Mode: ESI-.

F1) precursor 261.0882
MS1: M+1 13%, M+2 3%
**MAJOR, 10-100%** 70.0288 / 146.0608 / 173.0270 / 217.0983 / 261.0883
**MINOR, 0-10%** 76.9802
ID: Tentative composition C13H13N2O4-. Retention 1.5 min. Collision energy 57.
Annotated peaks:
- 70.0288 = C3H4NO-
- 146.0608 = C9H8NO-
- 217.0983 = C12H13N2O2- (loss of CO2)
- 261.0883 = C13H13N2O4- (precursor)
Structure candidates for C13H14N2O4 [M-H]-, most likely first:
- O=C(O)CC1NC(=O)C(Cc2ccccc2)NC1=O 48%
- none of these 52%

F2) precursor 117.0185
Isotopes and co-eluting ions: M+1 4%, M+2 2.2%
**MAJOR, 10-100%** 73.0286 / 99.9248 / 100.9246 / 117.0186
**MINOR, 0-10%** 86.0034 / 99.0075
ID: Likely Succinic acid, O=C(O)CCC(=O)O (C4H6O4, [M-H]-). Retention 1.5 min. Collision energy 57.

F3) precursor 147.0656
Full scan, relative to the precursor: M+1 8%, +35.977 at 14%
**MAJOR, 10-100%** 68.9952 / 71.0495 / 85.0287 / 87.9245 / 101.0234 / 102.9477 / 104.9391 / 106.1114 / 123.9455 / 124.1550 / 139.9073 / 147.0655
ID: Tentative composition C6H11O4-. Much of the strong signal is not assigned to this ion. Retention 1.5 min. Collision energy 57.

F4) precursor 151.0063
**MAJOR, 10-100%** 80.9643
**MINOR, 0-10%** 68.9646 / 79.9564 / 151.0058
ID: Ion C4H7O4S-, likely [M-H]- of C4H8O4S; structure open. Retention 1.5 min. Collision energy 57.
Annotated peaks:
- 80.9643 = HO3S- (loss of C4H6O)
- 151.0058 = C4H7O4S- (precursor)
Structure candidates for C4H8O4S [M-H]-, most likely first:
- 3-oxobutane-1-sulfonic acid, CC(=O)CCS(=O)(=O)O 26%
- C=C(CO)CS(=O)(=O)O (in silico) 3%
- none of these 71%

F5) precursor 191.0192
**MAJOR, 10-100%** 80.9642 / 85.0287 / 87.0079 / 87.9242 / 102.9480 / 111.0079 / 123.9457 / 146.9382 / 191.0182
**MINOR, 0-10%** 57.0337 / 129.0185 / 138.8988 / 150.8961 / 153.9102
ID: Likely Citric acid, O=C(O)CC(O)(CC(=O)O)C(=O)O (C6H8O7, [M-H]-). Much of the strong signal is not assigned to this ion. The spectrum may be mixed. Retention 1.6 min. Collision energy 57.

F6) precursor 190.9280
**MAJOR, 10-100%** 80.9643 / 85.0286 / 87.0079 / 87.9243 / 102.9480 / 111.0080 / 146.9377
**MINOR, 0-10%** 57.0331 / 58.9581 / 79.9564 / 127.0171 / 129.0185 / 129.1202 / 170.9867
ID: Likely inorganic or metal-containing ion. The spectrum may be mixed. Retention 1.6 min. Collision energy 57.

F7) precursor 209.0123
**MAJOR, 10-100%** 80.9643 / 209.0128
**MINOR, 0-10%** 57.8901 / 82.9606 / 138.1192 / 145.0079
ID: Ion C6H9O6S-, likely [M-H]- of C6H10O6S; structure open. Retention 1.6 min. Collision energy 57.
Annotated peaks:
- 80.9643 = HO3S-
- 209.0128 = C6H9O6S- (precursor)

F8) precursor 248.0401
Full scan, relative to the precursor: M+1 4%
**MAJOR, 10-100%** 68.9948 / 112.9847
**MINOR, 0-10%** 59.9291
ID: [M+CF3COO]- of C5H5N5; best candidate, uncertain: Adenine, Nc1nc[nH]c2ncnc1-2. This ion alone may not settle the call. Retention 1.6 min. Collision energy 57.
Annotated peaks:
- 68.9948 = CF3-
- 112.9847 = C2F3O2-

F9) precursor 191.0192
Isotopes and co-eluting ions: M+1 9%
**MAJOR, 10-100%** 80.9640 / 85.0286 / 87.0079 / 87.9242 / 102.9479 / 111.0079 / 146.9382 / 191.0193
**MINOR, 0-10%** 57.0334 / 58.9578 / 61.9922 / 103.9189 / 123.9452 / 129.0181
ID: Likely Citric acid, O=C(O)CC(O)(CC(=O)O)C(=O)O (C6H8O7, [M-H]-). Likely class: Carboxylic acids and derivatives. Retention 1.7 min. Collision energy 57.
Annotated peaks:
- 57.0334 = C3H5O-
- 85.0286 = C4H5O2-
- 87.0079 = C3H3O3-
- 111.0079 = C5H3O3- (loss of CH4O4)
- 129.0181 = C5H5O4- (loss of CH2O3)
- 191.0193 = C6H7O7- (precursor)
Structure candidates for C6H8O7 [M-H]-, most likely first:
- Citric acid, O=C(O)CC(O)(CC(=O)O)C(=O)O 88%
- none of these 12%

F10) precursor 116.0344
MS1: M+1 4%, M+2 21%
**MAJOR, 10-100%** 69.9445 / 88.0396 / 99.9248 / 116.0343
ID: Ion formula C4H6NO3-; adduct and structure open. This scan alone may not settle the call. Retention 1.7 min. Collision energy 57.

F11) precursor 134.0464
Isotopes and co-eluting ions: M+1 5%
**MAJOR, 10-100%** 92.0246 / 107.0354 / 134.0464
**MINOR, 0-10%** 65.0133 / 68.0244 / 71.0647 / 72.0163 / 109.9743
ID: Likely Adenine, Nc1nc[nH]c2ncnc1-2 (C5H5N5, [M-H]-). This scan alone may not settle the call. Retention 1.7 min. Collision energy 57.
Annotated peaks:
- 65.0133 = C3HN2- (loss of C2H3N3)
- 92.0246 = C4H2N3- (loss of CH2N2)
- 107.0354 = C4H3N4- (loss of HCN)
- 134.0464 = C5H4N5- (precursor)
Structure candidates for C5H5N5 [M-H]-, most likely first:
- Adenine, Nc1nc[nH]c2ncnc1-2 88%
- none of these 12%

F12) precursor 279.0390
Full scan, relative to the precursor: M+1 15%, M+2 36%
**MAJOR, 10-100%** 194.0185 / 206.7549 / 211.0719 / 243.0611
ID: Tentative composition C10H8ClN6O2-. Retention 1.7 min. Collision energy 57.
Annotated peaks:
- 211.0719 = C10H7N6- (loss of HClO2)
- 243.0611 = C10H7N6O2- (loss of HCl)

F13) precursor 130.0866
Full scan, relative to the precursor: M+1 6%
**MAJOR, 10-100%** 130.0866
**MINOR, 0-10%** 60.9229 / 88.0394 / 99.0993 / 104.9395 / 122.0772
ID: Tentative composition C6H12NO2-. This scan alone may not settle the call. Retention 1.8 min. Collision energy 57.

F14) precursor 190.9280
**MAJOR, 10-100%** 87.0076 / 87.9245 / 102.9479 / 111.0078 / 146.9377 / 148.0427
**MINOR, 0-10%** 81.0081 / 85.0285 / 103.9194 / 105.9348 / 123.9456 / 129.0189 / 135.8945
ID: Likely inorganic or metal-containing ion. The spectrum may be mixed. Retention 1.8 min. Collision energy 57.

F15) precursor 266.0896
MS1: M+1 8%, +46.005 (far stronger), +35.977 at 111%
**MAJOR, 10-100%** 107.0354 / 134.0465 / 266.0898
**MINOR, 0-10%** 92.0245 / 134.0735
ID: Likely Adenosine, Nc1ncnc2c1ncn2C1OC(CO)C(O)C1O (C10H13N5O4, [M-H]-). Retention 1.8 min. Collision energy 57.
Annotated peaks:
- 134.0465 = C5H4N5- deprotonated adenine
- 266.0898 = C10H12N5O4- (precursor)
Structure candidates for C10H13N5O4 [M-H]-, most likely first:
- Adenosine, Nc1ncnc2c1ncn2C1OC(CO)C(O)C1O 78%
- none of these 22%

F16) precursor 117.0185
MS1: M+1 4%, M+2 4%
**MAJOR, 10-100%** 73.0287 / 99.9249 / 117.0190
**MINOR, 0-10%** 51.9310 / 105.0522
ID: Tentative composition C4H5O4-. Retention 1.8 min. Collision energy 57.

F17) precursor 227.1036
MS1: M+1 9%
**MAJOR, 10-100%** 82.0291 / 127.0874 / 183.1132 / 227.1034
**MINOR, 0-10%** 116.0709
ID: [M-H]- of C10H16N2O4; probably Pyroglutamylvaline, CC(C)C(NC(=O)C1CCC(=O)N1)C(=O)O or a near isomer. Retention 1.8 min. Collision energy 57.
Annotated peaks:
- 82.0291 = C4H4NO-
- 116.0709 = C5H10NO2-
- 127.0874 = C6H11N2O-
- 183.1132 = C9H15N2O2- (loss of CO2)
- 227.1034 = C10H15N2O4- (precursor)
Structure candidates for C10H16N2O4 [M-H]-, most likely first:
- Pyroglutamylvaline, CC(C)C(NC(=O)C1CCC(=O)N1)C(=O)O 85%
- 2-[(5-oxopyrrolidine-2-carbonyl)amino]pentanoic acid, CCCC(NC(=O)C1CCC(=O)N1)C(=O)O 4%
- none of these 11%

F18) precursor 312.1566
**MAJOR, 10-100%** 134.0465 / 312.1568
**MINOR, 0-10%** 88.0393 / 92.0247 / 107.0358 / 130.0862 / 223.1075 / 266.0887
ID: Ion C14H22N3O5-, likely [M-H]- of C14H23N3O5; structure open. This scan alone may not settle the call. The spectrum may be mixed. Retention 1.8 min. Collision energy 57.
Annotated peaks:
- 88.0393 = C3H6NO2-
- 107.0358 = C3H7O4-
- 134.0465 = C4H8NO4-
- 312.1568 = C14H22N3O5- (precursor)
Structure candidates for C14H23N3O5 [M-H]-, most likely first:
- CCC(C)C(NC(=O)C1CCC(=O)N1)C(=O)NC(C)C(=O)O (in silico) 9%
- CC(C)CC(NC(=O)C1CCC(=O)N1)C(=O)NC(C)C(=O)O (in silico) 4%
- none of these 87%

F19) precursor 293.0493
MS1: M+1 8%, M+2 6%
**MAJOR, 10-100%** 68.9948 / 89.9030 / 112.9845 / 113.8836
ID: Likely inorganic or metal-containing ion. Retention 1.9 min. Collision energy 57.

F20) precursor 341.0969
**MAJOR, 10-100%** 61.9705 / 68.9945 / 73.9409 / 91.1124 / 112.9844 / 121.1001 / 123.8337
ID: [M+CF3COO]- of C10H16N2O4; probably Pyroglutamylvaline, CC(C)C(NC(=O)C1CCC(=O)N1)C(=O)O or a near isomer. Likely class: Carboxylic acids and derivatives. This ion alone may not settle the call. Retention 1.9 min. Collision energy 57.
Annotated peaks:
- 68.9945 = CF3-
- 112.9844 = C2F3O2-
- 121.1001 = C9H13-

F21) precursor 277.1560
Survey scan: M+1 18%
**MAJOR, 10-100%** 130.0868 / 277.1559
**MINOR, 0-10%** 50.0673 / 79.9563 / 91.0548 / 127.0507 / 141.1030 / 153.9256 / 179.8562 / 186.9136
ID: Tentatively H-Phe-Leu-OH, CC(C)CC(NC(=O)C(N)Cc1ccccc1)C(=O)O or a related isomer (C15H22N2O3, [M-H]-). Likely class: Carboxylic acids and derivatives. Retention 1.9 min. Collision energy 57.
Annotated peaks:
- 91.0548 = C7H7-
- 127.0507 = C5H7N2O2-
- 130.0868 = C6H12NO2-
- 141.1030 = C7H13N2O-
- 277.1559 = C15H21N2O3- (precursor)
Structure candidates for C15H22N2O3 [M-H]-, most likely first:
- H-Phe-Leu-OH, CC(C)CC(NC(=O)C(N)Cc1ccccc1)C(=O)O 14%
- Phenylalanylisoleucine, CCC(C)C(NC(=O)C(N)Cc1ccccc1)C(=O)O 13%
- none of these 73%

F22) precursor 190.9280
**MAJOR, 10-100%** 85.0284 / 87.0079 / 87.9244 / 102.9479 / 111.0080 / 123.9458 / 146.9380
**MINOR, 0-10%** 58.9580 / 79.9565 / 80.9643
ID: Likely inorganic or metal-containing ion. Retention 2.0 min. Collision energy 57.

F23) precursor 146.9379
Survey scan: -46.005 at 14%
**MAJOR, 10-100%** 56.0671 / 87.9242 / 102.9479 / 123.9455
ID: Likely iron adduct ion: FeC2H3O4-. Retention 2.0 min. Collision energy 57.

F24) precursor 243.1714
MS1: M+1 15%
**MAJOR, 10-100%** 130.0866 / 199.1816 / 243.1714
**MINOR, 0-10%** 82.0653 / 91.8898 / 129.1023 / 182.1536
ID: Ion C12H23N2O3-, likely [M-H]- of C12H24N2O3; structure open. Likely class: Carboxylic acids and derivatives. Retention 2.0 min. Collision energy 57.
Annotated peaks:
- 82.0653 = C5H8N-
- 129.1023 = C6H13N2O-
- 130.0866 = C6H12NO2-
- 182.1536 = C11H20NO- (loss of CH3NO2)
- 199.1816 = C11H23N2O- (loss of CO2)
- 243.1714 = C12H23N2O3- (precursor)
Structure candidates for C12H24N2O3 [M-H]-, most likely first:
- Leucylleucine, CC(C)CC(N)C(=O)NC(CC(C)C)C(=O)O 30%
- H-Leu-Ile-OH, CCC(C)C(NC(=O)C(N)CC(C)C)C(=O)O 13%
- H-Ile-Leu-OH, CCC(C)C(N)C(=O)NC(CC(C)C)C(=O)O 5%
- Isoleucylisoleucine, CCC(C)C(N)C(=O)NC(C(=O)O)C(C)CC 4%
- none of these 48%

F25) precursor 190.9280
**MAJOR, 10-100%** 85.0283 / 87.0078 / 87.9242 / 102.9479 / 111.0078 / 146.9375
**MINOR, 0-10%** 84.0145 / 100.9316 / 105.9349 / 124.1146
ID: Likely inorganic or metal-containing ion. Retention 2.0 min. Collision energy 57.

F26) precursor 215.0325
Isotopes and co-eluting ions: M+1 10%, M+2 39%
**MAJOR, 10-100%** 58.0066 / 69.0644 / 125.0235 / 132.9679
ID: Tentative composition C5H12O7P-. Retention 2.0 min. Collision energy 57.

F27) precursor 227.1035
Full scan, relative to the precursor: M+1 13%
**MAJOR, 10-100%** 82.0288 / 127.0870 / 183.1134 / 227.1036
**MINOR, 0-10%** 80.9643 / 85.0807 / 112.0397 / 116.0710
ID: [M-H]- of C10H16N2O4; probably Pyroglutamylvaline, CC(C)C(NC(=O)C1CCC(=O)N1)C(=O)O or a near isomer. Likely class: Carboxylic acids and derivatives. Retention 2.0 min. Collision energy 57.
Annotated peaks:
- 82.0288 = C4H4NO-
- 112.0397 = C5H6NO2-
- 116.0710 = C5H10NO2-
- 127.0870 = C6H11N2O-
- 183.1134 = C9H15N2O2- (loss of CO2)
- 227.1036 = C10H15N2O4- (precursor)
Structure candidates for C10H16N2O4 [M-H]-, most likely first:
- Pyroglutamylvaline, CC(C)C(NC(=O)C1CCC(=O)N1)C(=O)O 85%
- 2-[(5-oxopyrrolidine-2-carbonyl)amino]pentanoic acid, CCCC(NC(=O)C1CCC(=O)N1)C(=O)O 4%
- none of these 11%

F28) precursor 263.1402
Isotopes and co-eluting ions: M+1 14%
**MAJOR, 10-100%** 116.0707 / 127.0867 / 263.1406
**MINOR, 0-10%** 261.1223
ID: Tentatively Phenylalanylvaline, CC(C)C(NC(=O)C(N)Cc1ccccc1)C(=O)O or a related isomer (C14H20N2O3, [M-H]-). Likely class: Carboxylic acids and derivatives. Retention 2.0 min. Collision energy 57.
Annotated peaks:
- 116.0707 = C5H10NO2-
- 127.0867 = C6H11N2O-
- 263.1406 = C14H19N2O3- (precursor)
Structure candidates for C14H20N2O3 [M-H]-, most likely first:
- Phenylalanylvaline, CC(C)C(NC(=O)C(N)Cc1ccccc1)C(=O)O 51%
- none of these 49%

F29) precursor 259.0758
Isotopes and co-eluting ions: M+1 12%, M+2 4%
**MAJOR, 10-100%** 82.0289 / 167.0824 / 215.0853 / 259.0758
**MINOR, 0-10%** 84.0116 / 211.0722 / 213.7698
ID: [M-H]- of C10H16N2O4S; probably PyroGlu-Met, CSCCC(NC(=O)C1CCC(=O)N1)C(=O)O or a near isomer. Retention 2.0 min. Collision energy 57.
Annotated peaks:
- 82.0289 = C4H4NO-
- 167.0824 = C8H11N2O2- (loss of C2H4O2S)
- 211.0722 = C9H11N2O4- (loss of CH4S)
- 215.0853 = C9H15N2O2S- (loss of CO2)
- 259.0758 = C10H15N2O4S- (precursor)
Structure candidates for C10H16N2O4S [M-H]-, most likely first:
- PyroGlu-Met, CSCCC(NC(=O)C1CCC(=O)N1)C(=O)O 71%
- none of these 29%

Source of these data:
Acquired on: Thermo Q Exactive HF hybrid Orbitrap
Run details: material: bacterial growth medium; dose: 20 µM; medium: Brain Heart Infusion; treatment: Quetiapinefumarate; run type: medium control; sample source: bacterial growth media
Project: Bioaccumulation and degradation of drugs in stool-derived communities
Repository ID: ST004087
